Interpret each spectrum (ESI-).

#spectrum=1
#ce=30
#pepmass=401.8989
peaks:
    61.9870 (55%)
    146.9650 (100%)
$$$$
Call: Probably not a sample metabolite as such: salt cluster ion, N5O15Na4-. (p = 0.97). It comes off at 13.1 min.

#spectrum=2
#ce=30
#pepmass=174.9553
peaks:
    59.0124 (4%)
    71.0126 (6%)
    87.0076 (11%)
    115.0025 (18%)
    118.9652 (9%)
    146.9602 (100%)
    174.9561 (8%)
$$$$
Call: Probably not a sample metabolite as such: calcium adduct ion, CaC3H3O6-. (p = 0.89). It comes off at 13.1 min.

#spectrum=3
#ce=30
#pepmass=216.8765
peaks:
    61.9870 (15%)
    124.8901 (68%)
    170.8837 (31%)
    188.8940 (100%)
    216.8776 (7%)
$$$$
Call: Likely inorganic or metal-containing ion. (p = 0.80). It comes off at 13.1 min.

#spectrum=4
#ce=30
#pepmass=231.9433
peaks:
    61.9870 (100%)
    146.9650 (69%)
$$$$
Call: Likely inorganic or metal-containing ion. (p = 0.80). It comes off at 13.2 min.

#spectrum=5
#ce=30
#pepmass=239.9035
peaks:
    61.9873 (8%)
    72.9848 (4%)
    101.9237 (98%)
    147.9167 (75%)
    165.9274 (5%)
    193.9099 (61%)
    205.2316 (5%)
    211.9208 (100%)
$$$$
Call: Likely inorganic or metal-containing ion. (p = 0.80). It comes off at 13.2 min.

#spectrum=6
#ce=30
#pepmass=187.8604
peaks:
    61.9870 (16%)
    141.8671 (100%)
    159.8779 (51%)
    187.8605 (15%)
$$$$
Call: Likely inorganic or metal-containing ion. (p = 0.80). It comes off at 13.2 min.

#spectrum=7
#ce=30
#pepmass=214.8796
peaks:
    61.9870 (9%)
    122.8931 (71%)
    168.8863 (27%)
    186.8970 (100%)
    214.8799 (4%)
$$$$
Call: Likely inorganic or metal-containing ion. (p = 0.80). It comes off at 13.2 min.

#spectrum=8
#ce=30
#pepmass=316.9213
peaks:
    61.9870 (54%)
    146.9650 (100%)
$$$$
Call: Probably not a sample metabolite as such: salt cluster ion, N4O12Na3-. A better scan would help confirm this. (p = 0.89). It comes off at 13.2 min.

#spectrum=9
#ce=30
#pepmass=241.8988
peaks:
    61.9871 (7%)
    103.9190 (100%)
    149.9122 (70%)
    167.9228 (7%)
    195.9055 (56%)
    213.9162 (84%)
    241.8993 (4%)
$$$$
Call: Likely inorganic or metal-containing ion. (p = 0.80). It comes off at 13.2 min.

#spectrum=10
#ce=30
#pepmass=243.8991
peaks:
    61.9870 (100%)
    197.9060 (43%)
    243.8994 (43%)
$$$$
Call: Likely inorganic or metal-containing ion. A better scan would help confirm this. (p = 0.78). It comes off at 13.2 min.

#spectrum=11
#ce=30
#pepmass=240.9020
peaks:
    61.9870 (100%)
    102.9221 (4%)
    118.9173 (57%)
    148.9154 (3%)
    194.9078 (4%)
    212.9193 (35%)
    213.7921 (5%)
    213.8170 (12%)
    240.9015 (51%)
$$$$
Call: Likely inorganic or metal-containing ion. (p = 0.80). It comes off at 13.2 min.

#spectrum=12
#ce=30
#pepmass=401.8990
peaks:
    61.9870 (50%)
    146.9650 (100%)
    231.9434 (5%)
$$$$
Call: Probably not a sample metabolite as such: salt cluster ion, N5O15Na4-. (p = 0.97). It comes off at 13.2 min.

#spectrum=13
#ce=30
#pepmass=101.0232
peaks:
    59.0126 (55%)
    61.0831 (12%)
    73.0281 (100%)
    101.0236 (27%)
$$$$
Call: Tentative composition C4H5O3-. (p = 0.90). It comes off at 13.2 min.
Peak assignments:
  59.0126 C2H3O2- (loss of C2H2O)
  73.0281 C3H5O2- (loss of CO)
  101.0236 precursor

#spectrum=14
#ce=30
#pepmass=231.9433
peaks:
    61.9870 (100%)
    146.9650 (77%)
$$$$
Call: Likely inorganic or metal-containing ion. (p = 0.80). It comes off at 13.2 min.

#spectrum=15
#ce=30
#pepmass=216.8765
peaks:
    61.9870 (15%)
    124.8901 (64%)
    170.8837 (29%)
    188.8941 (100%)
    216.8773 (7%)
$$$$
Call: Likely inorganic or metal-containing ion. (p = 0.80). It comes off at 13.2 min.

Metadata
Source: Arabidopsis thaliana
Mass spectrometer: Thermo Q Exactive HF hybrid Orbitrap
Material: plant tissue
Method: HILIC amide, negative mode
Dataset: Arabidopsis Nit1 knockout metabolomics
Accession: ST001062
